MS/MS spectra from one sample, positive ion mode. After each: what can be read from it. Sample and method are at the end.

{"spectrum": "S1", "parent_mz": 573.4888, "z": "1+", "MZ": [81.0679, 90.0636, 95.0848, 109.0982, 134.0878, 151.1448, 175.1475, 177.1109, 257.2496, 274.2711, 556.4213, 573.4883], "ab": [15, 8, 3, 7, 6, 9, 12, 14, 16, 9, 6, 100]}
Tentative composition C37H65O4+. This scan alone may not settle the call. RT = 5.4 min

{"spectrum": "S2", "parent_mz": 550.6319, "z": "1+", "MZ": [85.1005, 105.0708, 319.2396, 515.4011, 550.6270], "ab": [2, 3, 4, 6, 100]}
Tentative composition C38H80N+. RT = 5.4 min

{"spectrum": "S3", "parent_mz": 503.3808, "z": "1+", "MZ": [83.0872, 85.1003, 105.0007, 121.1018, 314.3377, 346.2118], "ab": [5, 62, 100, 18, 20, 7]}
Tentative composition C28H55O5S+. Confidence 0.51. RT = 5.5 min

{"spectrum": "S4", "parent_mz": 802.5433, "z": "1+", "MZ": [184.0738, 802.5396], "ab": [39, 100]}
Tentative composition C46H77NO8P+. Likely class: Glycerophospholipids. Confidence 0.87. RT = 5.5 min

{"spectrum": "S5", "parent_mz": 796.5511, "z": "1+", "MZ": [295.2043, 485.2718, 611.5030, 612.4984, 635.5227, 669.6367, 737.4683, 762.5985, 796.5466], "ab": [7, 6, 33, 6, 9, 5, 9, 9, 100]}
Tentative composition C42H80NNaO9P+. This scan alone may not settle the call. Confidence 0.72. RT = 5.5 min

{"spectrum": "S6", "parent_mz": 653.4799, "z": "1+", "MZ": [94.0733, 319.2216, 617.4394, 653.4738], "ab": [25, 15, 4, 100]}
Tentative composition C39H66NaO6+. Another ion of the same compound would help confirm this. RT = 5.5 min

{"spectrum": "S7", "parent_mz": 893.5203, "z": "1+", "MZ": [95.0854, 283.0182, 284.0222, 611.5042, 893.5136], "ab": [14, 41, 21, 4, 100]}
Fragments: 283.0182 C6H13NaO9P+, 95.0854 C7H11+. Likely the lipid PI 37:5 (C46H79O13P, [M+Na]+). Confidence 0.81. RT = 5.6 min

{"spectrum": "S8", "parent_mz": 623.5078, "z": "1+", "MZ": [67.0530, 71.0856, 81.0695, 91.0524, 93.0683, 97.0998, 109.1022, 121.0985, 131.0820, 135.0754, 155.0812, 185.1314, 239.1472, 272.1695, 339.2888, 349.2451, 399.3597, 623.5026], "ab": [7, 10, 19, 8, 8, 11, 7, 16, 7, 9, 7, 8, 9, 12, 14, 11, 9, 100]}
Tentative composition C41H67O4+. This scan alone may not settle the call. RT = 5.6 min

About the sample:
Acquired on: 6560 Q-TOF LC/MS
Study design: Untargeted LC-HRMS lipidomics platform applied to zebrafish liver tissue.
Run type: pooled QC
Title: Lipidomics of zebrafish liver tissues
Tags: lipidomics
MassIVE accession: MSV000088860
